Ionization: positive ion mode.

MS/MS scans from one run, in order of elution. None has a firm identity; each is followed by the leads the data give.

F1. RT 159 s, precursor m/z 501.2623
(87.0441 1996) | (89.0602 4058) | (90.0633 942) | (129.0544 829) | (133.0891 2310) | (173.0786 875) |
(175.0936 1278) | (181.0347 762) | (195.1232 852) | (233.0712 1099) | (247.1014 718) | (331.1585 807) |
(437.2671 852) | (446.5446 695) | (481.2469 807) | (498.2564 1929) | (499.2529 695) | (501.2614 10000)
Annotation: Fragments with one fitting formula: 89.0602 C4H9O2+, 87.0441 C4H7O2+. Commonly read as 89.0602 (polyethylene glycol unit), though other structures fit. No confident formula. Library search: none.

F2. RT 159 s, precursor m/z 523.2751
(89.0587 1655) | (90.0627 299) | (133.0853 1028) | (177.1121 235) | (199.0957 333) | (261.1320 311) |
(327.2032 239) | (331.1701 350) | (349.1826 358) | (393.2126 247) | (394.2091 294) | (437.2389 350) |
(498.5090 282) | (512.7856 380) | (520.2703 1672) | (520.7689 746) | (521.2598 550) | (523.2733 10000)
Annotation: Tentative composition C22H44NaO12+. Another ion of the same compound would help confirm this.

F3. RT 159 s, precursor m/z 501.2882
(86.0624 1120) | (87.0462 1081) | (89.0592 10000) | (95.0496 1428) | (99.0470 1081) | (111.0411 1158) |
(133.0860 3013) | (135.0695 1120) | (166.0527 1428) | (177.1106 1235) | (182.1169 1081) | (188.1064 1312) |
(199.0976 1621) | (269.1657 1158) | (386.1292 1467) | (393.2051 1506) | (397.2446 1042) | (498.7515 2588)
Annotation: Tentative composition C22H45O12+. This scan alone may not settle the call.

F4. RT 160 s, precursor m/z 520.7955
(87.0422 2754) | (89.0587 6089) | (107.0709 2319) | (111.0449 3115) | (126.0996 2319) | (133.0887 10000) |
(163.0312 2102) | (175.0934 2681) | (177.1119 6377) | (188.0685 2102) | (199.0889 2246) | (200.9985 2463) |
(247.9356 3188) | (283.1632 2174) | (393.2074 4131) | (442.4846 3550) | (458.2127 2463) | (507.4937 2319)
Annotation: Fragments with one fitting formula: 111.0449 C6H7O2+, 107.0709 C4H11O3+, 89.0587 C4H9O2+. Commonly read as 89.0587 (polyethylene glycol unit), though other structures fit. No confident formula. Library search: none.

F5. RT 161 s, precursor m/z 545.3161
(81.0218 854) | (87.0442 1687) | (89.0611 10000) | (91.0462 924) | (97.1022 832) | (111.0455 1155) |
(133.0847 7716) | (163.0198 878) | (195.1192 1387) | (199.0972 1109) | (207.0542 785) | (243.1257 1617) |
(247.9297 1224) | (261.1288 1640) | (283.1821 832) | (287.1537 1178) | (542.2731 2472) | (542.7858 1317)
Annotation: Fragments with one fitting formula: 87.0442 C4H7O2+. No confident formula. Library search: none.

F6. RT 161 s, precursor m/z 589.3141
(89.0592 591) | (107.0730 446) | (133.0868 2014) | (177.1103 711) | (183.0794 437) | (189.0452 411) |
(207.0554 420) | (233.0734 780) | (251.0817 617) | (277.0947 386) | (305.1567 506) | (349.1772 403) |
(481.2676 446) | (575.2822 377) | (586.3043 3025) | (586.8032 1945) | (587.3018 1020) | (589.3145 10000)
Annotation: Fragments with one fitting formula: 89.0592 C4H9O2+. Commonly read as 89.0592 (polyethylene glycol unit), though other structures fit. No confident formula. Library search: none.

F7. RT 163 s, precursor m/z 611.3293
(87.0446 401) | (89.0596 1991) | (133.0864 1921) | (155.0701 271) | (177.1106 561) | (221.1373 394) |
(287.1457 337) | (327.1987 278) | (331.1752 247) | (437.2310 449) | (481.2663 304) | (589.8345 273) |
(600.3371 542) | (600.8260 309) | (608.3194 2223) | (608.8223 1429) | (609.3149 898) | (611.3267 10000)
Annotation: Fragments with one fitting formula: 133.0864 C6H13O3+, 89.0596 C4H9O2+, 87.0446 C4H7O2+. Commonly read as 133.0864 (polyethylene glycol unit), 89.0596 (polyethylene glycol unit), though other structures fit. No confident formula. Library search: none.

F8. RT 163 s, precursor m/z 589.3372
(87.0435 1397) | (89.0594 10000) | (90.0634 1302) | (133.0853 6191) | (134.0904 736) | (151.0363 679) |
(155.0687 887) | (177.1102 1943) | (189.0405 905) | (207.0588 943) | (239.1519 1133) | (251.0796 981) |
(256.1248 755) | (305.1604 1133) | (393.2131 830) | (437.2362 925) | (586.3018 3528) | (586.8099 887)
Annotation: Fragments with one fitting formula: 89.0594 C4H9O2+, 87.0435 C4H7O2+. Commonly read as 89.0594 (polyethylene glycol unit), though other structures fit. No confident formula. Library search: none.

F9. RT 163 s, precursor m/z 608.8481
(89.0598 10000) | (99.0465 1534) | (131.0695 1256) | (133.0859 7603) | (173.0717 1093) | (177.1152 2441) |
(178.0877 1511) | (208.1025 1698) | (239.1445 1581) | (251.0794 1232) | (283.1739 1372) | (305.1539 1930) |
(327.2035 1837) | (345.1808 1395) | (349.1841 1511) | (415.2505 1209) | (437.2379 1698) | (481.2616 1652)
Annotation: Fragments with one fitting formula: 89.0598 C4H9O2+. Commonly read as 89.0598 (polyethylene glycol unit), though other structures fit. No confident formula. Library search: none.

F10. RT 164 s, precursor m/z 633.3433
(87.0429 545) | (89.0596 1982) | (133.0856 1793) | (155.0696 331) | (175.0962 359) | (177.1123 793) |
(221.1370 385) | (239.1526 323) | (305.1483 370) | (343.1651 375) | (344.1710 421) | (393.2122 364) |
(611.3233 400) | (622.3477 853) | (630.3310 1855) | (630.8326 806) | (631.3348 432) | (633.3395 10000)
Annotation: Fragments with one fitting formula: 89.0596 C4H9O2+, 87.0429 C4H7O2+. Commonly read as 89.0596 (polyethylene glycol unit), though other structures fit. No confident formula. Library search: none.

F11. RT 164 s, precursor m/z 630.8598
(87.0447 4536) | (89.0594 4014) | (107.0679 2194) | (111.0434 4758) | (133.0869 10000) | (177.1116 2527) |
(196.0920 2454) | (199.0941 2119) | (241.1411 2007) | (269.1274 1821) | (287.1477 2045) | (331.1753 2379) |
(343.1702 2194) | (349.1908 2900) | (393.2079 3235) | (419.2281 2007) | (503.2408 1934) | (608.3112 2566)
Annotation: Fragments with one fitting formula: 89.0594 C4H9O2+, 87.0447 C4H7O2+. Commonly read as 89.0594 (polyethylene glycol unit), though other structures fit. No confident formula. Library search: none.

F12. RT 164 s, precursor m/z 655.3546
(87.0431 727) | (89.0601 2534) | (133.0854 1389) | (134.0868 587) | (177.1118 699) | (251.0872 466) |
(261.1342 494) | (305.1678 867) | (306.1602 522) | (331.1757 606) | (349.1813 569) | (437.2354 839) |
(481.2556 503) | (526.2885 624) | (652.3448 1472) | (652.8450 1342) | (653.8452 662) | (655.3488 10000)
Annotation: Fragments with one fitting formula: 89.0601 C4H9O2+, 87.0431 C4H7O2+. Commonly read as 89.0601 (polyethylene glycol unit), though other structures fit. No confident formula. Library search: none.

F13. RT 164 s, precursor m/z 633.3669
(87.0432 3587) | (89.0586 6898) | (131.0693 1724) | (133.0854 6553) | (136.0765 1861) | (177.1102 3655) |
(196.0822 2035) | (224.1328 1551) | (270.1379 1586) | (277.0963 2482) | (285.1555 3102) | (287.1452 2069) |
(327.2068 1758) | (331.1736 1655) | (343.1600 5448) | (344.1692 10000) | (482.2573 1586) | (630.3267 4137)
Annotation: Tentative composition C28H57O15+. This scan alone may not settle the call.

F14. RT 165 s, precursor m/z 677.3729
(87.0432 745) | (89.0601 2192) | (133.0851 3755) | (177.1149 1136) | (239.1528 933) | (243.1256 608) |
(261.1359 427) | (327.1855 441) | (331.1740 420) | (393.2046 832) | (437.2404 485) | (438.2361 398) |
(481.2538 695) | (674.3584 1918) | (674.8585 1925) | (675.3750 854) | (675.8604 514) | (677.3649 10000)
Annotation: Fragments with one fitting formula: 89.0601 C4H9O2+, 87.0432 C4H7O2+. Commonly read as 89.0601 (polyethylene glycol unit), though other structures fit. No confident formula. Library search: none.

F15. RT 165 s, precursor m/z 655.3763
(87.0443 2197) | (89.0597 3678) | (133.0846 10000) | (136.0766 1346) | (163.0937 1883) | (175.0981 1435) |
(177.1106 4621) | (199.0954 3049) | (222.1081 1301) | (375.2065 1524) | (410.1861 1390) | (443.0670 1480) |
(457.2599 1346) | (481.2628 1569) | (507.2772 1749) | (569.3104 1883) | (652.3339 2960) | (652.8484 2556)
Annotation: Fragments with one fitting formula: 136.0766 C8H10NO+, 89.0597 C4H9O2+, 87.0443 C4H7O2+. Commonly read as 89.0597 (polyethylene glycol unit), though other structures fit. No confident formula. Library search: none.
